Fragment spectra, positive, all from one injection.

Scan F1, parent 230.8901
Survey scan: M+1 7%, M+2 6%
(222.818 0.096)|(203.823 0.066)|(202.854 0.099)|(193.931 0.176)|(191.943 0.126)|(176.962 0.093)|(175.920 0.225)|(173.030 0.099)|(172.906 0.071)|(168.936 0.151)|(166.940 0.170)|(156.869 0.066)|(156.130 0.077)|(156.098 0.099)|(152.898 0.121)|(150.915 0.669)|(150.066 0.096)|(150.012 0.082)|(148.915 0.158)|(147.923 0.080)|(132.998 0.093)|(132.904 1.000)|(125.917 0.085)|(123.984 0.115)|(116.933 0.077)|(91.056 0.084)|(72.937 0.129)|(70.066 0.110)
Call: No annotation. RT 37 s. CE 15.

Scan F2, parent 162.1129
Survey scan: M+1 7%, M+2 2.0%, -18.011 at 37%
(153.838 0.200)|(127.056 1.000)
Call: Tentative composition C7H16NO3+. This scan alone may not settle the call. Much of the strong signal is not assigned to this ion. RT 44 s. CE 15.

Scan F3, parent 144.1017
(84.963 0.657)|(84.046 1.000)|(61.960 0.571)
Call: Ion formula C7H14NO2+; adduct and structure open. Much of the strong signal is not assigned to this ion. The spectrum may be mixed. RT 45 s. CE 15.

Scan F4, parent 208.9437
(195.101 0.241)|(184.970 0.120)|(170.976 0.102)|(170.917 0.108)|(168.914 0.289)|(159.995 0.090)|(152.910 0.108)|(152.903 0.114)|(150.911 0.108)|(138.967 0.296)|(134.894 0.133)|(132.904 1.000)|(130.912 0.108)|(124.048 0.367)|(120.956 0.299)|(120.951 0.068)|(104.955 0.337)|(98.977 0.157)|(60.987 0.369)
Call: Likely inorganic or metal-containing ion. This scan alone may not settle the call. The spectrum may be mixed. RT 45 s. CE 15.

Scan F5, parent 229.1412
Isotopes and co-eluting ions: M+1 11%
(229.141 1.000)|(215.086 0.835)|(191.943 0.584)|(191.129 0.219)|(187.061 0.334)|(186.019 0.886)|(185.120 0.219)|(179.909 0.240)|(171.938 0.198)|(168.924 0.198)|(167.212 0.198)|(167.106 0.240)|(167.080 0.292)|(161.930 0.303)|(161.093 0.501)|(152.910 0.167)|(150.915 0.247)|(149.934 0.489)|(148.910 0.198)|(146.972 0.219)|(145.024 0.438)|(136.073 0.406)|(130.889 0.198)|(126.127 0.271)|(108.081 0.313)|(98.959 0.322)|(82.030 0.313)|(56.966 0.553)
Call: Unassigned. RT 52 s. CE 15.

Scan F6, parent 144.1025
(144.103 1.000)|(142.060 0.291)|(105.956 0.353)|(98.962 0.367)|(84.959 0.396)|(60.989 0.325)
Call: Tentative composition C7H14NO2+. This scan alone may not settle the call. Much of the strong signal is not assigned to this ion. The spectrum may be mixed. RT 101 s. CE 15.

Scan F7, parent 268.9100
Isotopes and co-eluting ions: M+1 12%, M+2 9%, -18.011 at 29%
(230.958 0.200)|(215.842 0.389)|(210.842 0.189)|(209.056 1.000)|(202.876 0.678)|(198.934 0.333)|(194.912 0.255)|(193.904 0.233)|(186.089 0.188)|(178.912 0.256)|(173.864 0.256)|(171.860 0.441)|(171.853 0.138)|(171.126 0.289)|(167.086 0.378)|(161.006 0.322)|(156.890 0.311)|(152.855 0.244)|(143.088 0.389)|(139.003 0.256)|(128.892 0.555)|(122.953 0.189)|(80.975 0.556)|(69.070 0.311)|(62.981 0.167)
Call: Losses from the precursor: C2H2O3 to 194.912. RT 109 s. CE 15.

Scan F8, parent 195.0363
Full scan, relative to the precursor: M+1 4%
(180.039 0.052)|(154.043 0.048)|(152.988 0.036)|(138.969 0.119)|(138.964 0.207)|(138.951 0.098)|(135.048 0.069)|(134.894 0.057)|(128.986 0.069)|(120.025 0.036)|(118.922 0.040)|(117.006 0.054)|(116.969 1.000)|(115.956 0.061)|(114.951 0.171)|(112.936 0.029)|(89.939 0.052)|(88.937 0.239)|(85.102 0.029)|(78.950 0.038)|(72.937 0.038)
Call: Likely inorganic or metal-containing ion. RT 125 s. CE 15.

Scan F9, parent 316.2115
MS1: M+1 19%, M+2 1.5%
(316.212 0.416) <precursor>|(260.152 0.026)|(217.127 0.116)|(216.123 1.000) <C10H18NO4+>|(176.091 0.051) <C7H14NO4+>|(160.069 0.082)|(159.066 0.493) <C7H11O4+>|(128.108 0.024)|(126.055 0.026)|(123.116 0.057) <C9H15+>|(115.040 0.144) <C5H7O3+>|(102.092 0.202) <C5H12NO+>|(100.047 0.039)|(99.045 0.340) <C5H7O2+>|(87.044 0.089) <C4H7O2+>|(85.065 0.026)|(84.084 0.025)|(84.081 0.040)|(81.069 0.053) <C6H9+>
Call: Tentatively COC(=O)CCC(=O)OCCN1C(C)(C)CC(O)CC1(C)C (C16H29NO5, [M+H]+). RT 128 s. CE 15.
Candidates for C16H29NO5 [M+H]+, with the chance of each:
- COC(=O)CCC(=O)OCCN1C(C)(C)CC(O)CC1(C)C, p=0.62
- C=C(CC(=O)OC)OOCCN1C(C)(C)CC(O)CC1(C)C, p=0.06
- COC(=O)CCC(=O)OCCN1C(C)(C)CCC(O)C1(C)C, p=0.03
- not listed, p=0.29

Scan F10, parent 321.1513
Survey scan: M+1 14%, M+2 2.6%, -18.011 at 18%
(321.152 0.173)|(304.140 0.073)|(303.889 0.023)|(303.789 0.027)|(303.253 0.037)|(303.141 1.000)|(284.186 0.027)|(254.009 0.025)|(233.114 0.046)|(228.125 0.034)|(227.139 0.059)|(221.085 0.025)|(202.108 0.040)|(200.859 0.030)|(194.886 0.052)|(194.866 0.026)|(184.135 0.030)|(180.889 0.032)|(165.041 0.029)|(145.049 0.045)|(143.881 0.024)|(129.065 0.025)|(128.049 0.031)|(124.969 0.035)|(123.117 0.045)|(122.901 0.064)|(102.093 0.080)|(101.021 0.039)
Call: Formula candidates: C13H22N4NaO4+ (score 0.13, explains 57%). Losses from the precursor: H2O to 303.141. RT 129 s. CE 15.

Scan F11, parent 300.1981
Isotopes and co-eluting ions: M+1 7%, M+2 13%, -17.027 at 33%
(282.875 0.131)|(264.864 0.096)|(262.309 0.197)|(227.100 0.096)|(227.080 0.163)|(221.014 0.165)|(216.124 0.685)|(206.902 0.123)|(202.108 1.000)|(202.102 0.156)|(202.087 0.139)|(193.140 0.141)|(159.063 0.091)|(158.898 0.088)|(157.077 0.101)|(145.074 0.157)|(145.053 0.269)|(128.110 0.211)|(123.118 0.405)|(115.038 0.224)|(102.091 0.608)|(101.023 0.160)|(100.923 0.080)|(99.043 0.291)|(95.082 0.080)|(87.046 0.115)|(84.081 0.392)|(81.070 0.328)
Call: Not annotated. RT 129 s. CE 15.

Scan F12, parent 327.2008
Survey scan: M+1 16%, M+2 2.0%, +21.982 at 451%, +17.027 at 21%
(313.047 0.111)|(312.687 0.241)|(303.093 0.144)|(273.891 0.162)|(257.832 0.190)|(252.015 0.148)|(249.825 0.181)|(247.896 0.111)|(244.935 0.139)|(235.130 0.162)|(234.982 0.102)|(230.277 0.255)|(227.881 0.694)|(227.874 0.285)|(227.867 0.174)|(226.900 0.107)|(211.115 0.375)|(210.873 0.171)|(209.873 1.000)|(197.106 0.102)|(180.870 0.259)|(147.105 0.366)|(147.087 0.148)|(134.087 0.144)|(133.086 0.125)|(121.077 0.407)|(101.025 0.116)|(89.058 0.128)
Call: Tentative composition C14H31O8+. This scan alone may not settle the call. Much of the strong signal is not assigned to this ion. RT 131 s. CE 15.

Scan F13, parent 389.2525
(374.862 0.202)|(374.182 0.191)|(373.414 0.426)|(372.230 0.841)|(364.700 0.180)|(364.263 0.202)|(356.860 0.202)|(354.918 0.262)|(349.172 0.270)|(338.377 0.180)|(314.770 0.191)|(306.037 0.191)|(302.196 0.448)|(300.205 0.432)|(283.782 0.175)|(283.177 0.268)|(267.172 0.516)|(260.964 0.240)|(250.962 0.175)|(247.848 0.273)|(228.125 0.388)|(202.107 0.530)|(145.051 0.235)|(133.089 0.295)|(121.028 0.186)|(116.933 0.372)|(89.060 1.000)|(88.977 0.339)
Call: Losses from the precursor: NH3 to 372.230. The spectrum may be mixed. RT 137 s. CE 15.

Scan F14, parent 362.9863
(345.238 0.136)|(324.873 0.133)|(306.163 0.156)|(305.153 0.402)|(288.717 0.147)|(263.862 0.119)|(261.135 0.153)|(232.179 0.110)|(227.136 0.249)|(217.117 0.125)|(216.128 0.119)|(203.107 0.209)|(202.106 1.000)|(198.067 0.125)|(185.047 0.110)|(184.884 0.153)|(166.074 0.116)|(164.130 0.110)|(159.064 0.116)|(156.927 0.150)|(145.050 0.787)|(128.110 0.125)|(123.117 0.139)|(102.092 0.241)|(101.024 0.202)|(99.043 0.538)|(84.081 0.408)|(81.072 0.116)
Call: Unknown. The spectrum may be mixed. RT 138 s. CE 15.

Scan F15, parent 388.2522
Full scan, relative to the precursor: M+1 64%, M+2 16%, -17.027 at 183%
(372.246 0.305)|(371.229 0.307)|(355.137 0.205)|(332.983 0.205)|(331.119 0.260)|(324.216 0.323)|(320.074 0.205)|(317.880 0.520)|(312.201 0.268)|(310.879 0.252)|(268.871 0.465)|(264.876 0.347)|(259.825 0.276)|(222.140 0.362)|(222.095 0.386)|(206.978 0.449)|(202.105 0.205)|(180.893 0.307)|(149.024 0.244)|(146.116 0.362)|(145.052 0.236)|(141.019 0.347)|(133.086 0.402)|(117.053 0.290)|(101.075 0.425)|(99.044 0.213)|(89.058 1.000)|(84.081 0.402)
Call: Losses from the precursor: NH3 to 371.229. RT 141 s. CE 15.

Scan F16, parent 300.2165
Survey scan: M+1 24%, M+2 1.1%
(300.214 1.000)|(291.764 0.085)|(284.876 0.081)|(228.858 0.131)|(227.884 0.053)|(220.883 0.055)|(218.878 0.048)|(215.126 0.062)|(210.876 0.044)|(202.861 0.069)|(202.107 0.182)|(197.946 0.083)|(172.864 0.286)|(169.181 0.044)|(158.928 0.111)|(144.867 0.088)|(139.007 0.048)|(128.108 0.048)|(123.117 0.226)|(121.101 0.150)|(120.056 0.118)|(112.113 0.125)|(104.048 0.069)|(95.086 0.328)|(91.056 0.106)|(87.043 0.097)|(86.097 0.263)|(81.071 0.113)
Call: Not annotated. RT 146 s. CE 15.

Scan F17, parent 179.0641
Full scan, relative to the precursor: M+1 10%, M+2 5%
(179.064 0.200) <precursor>|(166.037 0.040)|(165.044 0.091)|(164.041 1.000) <C8H8N2S+•>|(163.033 0.242) <C8H7N2S+>|(136.022 0.030)|(131.061 0.174) <C8H7N2+>|(128.161 0.033)|(109.970 0.029)|(106.068 0.068)|(98.962 0.062)|(77.038 0.024)|(71.991 0.031)
Call: Tentative composition C9H11N2S+. RT 147 s. CE 15.
Candidates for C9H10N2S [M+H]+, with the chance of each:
- 6-methyl-2-methylsulfanyl-1H-benzimidazole, CSc1nc2ccc(C)cc2[nH]1, p=0.10
- not listed, p=0.90

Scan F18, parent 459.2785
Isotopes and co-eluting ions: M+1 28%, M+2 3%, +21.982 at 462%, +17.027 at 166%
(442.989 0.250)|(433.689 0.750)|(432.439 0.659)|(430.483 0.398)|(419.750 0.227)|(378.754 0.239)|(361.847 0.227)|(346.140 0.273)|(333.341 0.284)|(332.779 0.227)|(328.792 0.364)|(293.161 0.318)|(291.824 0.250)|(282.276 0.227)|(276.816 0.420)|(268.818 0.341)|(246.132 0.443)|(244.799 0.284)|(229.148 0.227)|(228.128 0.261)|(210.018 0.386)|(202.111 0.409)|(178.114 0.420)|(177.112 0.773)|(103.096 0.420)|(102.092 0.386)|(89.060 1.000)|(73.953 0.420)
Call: Tentative composition C20H43O11+. This ion alone may not settle the call. Much of the strong signal is not assigned to this ion. RT 157 s. CE 15.

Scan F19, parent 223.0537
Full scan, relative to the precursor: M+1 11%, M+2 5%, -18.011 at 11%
(223.051 0.234) <precursor>|(206.049 0.079)|(205.045 0.315) <C10H9N2OS+>|(205.035 0.069)|(177.049 0.767) <C9H9N2S+>|(175.038 0.048)|(171.919 0.060)|(166.960 0.070)|(166.038 0.123)|(165.042 0.216)|(164.039 1.000)|(163.034 0.532) <C8H7N2S+>|(158.969 0.082)|(151.027 0.050)|(150.917 0.054)|(136.024 0.226)|(134.077 0.158)|(133.076 0.465) <C8H9N2+>|(131.059 0.072)|(124.967 0.062)|(122.948 0.094)|(117.058 0.049)|(117.051 0.051)|(106.066 0.221) <C7H8N+>|(104.052 0.143)|(102.926 0.050)|(93.070 0.066) <C7H9+>|(77.042 0.079)
Call: Tentative composition C10H11N2O2S+. RT 157 s. CE 15.
Candidates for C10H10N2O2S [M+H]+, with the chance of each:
- 2-[(4-methyl-1H-benzimidazol-2-yl)sulfanyl]acetic acid, Cc1cccc2[nH]c(SCC(=O)O)nc12, p=0.15
- 2-[(6-methyl-1H-benzimidazol-2-yl)sulfanyl]acetic acid, Cc1ccc2nc(SCC(=O)O)[nH]c2c1, p=0.06
- not listed, p=0.79

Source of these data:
Instrument: Waters SYNAPT G2-S
